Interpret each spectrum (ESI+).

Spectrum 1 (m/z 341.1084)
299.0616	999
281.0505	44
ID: Reads as siloxane background ion. Confidence 0.95. Eluted at 1.2 min.

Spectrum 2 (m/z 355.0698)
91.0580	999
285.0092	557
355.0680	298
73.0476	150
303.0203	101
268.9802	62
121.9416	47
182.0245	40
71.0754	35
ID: Reads as siloxane background ion. Confidence 0.95. Eluted at 1.0 min.

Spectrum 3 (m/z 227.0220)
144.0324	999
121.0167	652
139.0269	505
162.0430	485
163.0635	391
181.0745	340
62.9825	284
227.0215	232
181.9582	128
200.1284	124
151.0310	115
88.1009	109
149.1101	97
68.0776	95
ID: Reads as siloxane background ion. This scan alone may not settle the call. Confidence 0.93. Eluted at 1.1 min.

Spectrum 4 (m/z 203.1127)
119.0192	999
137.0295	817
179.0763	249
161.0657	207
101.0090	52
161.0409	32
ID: Probably not a sample metabolite as such: magnesium adduct ion, MgC8H19O4+. Confidence 0.80. Eluted at 1.2 min.

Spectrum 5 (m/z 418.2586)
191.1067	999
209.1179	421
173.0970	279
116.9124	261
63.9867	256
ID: Best ion formula, uncertain: C24H36NO5+. Confidence 0.55. Eluted at 1.1 min.
Ranked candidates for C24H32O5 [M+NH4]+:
- CC(=O)Oc1cc(C)c2c3c1C(C)CCC3C(CCC=C(C)C)C(OC(C)=O)O2: 0.28
- none of these: 0.72

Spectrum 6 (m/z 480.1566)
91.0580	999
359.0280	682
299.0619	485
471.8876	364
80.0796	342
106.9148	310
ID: Reads as siloxane background ion. Confidence 0.95. Eluted at 1.2 min.

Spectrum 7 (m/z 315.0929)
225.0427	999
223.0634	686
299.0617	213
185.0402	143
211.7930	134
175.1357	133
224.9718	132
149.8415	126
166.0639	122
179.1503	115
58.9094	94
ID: Reads as siloxane background ion. Confidence 0.95. Eluted at 1.0 min.

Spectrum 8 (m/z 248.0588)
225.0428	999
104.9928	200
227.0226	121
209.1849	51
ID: Reads as siloxane background ion. Confidence 0.95. Eluted at 1.1 min.

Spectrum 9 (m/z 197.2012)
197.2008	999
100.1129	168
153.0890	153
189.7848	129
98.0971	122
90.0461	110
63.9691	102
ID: Best ion formula, uncertain: C12H25N2+. Eluted at 1.1 min.

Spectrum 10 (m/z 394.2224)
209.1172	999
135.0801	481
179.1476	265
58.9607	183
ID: Likely Bisphenol A bis(2,3-dihydroxypropyl) ether, CC(C)(c1ccc(OCC(O)CO)cc1)c1ccc(OCC(O)CO)cc1 (C21H28O6, [M+NH4]+). Confidence 0.89. Eluted at 1.1 min.
Ranked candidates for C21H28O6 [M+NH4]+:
- Bisphenol A bis(2,3-dihydroxypropyl) ether, CC(C)(c1ccc(OCC(O)CO)cc1)c1ccc(OCC(O)CO)cc1: 0.89
- none of these: 0.11

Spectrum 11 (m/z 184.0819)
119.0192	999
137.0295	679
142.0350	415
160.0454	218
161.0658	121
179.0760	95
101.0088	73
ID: Probably not a sample metabolite as such: magnesium adduct ion, MgC7H14NO3+. Confidence 0.67. Eluted at 1.0 min.

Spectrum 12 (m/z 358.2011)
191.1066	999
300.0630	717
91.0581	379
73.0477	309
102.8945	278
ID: Ion formula C21H28NO4+; adduct and structure open. Some main peaks are unassigned, so the spectrum may be mixed. Eluted at 1.0 min.

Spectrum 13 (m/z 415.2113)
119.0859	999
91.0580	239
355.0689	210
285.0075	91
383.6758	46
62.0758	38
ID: Tentatively Schizandrin, COc1cc2c(c(OC)c1OC)-c1c(cc(OC)c(OC)c1OC)CC(C)(O)C(C)C2 (C24H32O7, [M+H-H2O]+). Confidence 0.53. Eluted at 1.1 min.
Ranked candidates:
- Schizandrin, COc1cc2c(c(OC)c1OC)-c1c(cc(OC)c(OC)c1OC)CC(C)(O)C(C)C2 as [M+H-H2O]+: 0.53
- Dimethyldibenzylidene sorbitol, Cc1ccc(C2OC3COC(c4ccc(C)c(C)c4)OC3C(C(O)CO)O2)cc1C as [M+H]+: 0.03
- none of these: 0.44

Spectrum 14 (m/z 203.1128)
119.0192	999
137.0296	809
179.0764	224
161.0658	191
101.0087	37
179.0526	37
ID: Probably not a sample metabolite as such: magnesium adduct ion, MgC8H19O4+. Confidence 0.80. Eluted at 1.0 min.

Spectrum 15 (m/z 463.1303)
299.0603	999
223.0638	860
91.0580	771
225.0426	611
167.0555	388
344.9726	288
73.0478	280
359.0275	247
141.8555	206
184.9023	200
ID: Best ion formula, uncertain: C23H22F3N2O3S+. Class: Organooxygen compounds. Confidence 0.90. Eluted at 1.1 min.

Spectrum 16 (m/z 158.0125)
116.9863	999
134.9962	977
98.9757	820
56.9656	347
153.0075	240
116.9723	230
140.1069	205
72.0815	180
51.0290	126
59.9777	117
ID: Reads as inorganic or metal-containing ion. Confidence 0.80. Eluted at 1.1 min.

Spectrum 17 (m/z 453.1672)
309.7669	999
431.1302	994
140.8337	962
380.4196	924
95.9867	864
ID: Best ion formula, uncertain: C24H30KO6+. Another ion of the same compound would help confirm this. Some main peaks are unassigned, so the spectrum may be mixed. Eluted at 1.1 min.

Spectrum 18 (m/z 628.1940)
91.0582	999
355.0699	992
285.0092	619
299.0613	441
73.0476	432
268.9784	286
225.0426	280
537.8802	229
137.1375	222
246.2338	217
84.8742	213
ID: Reads as siloxane background ion. Confidence 0.95. Eluted at 1.2 min.

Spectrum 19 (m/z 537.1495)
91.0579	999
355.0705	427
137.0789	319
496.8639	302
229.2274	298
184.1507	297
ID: Reads as siloxane background ion. This scan alone may not settle the call. Confidence 0.93. Eluted at 1.0 min.

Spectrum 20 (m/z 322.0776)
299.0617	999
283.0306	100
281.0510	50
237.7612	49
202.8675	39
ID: Reads as siloxane background ion. Confidence 0.95. Eluted at 1.1 min.

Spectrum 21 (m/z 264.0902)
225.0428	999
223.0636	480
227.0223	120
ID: Reads as siloxane background ion. Confidence 0.95. Eluted at 1.1 min.

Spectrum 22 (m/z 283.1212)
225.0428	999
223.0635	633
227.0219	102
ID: Reads as siloxane background ion. Confidence 0.95. Eluted at 1.1 min.

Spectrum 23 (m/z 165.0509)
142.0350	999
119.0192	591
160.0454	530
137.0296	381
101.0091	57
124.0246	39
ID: Probably not a sample metabolite as such: magnesium adduct ion, MgC6H9N2O2+. Confidence 0.76. Eluted at 1.1 min.

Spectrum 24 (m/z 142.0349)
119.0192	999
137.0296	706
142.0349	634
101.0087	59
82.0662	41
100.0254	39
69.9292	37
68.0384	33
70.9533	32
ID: Probably not a sample metabolite as such: magnesium adduct ion, MgC4H8NO3+. Confidence 0.95. Eluted at 1.1 min.

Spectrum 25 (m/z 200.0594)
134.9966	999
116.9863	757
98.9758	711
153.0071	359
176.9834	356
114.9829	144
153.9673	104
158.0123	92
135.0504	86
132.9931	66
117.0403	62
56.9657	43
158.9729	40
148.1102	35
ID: Probably not a sample metabolite as such: calcium adduct ion, CaC8H13N2Na+. Confidence 0.68. Eluted at 1.1 min.

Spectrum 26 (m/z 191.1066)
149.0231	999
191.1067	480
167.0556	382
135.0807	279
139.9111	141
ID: Ion formula C12H15O2+; adduct and structure open. Another ion of the same compound would help confirm this. Some main peaks are unassigned, so the spectrum may be mixed. The spectrum may be mixed. Eluted at 1.1 min.

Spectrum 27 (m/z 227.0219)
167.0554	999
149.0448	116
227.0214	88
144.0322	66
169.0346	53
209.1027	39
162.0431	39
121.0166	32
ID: Reads as siloxane background ion. Confidence 0.95. Eluted at 1.2 min.

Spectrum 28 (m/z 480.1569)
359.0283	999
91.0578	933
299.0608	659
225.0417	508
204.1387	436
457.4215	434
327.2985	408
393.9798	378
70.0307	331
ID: Best ion formula, uncertain: C23H25F3N3O3S+. This scan alone may not settle the call. Eluted at 1.1 min.

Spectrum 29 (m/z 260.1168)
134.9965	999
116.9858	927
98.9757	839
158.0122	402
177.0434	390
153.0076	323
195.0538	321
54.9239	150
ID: Probably not a sample metabolite as such: calcium adduct ion, CaC10H22NO4+. Confidence 0.93. Eluted at 1.2 min.

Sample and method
Organism or sample type: Homo sapiens
MS platform: Thermo Scientific Q Exactive Orbitrap
Treatment: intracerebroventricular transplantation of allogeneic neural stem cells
Material: cerebrospinal fluid
Time: 6 months after transplantation
Method: lipidomics positive mode
Clinical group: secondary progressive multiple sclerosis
Sample metadata: time group: FU6
Study: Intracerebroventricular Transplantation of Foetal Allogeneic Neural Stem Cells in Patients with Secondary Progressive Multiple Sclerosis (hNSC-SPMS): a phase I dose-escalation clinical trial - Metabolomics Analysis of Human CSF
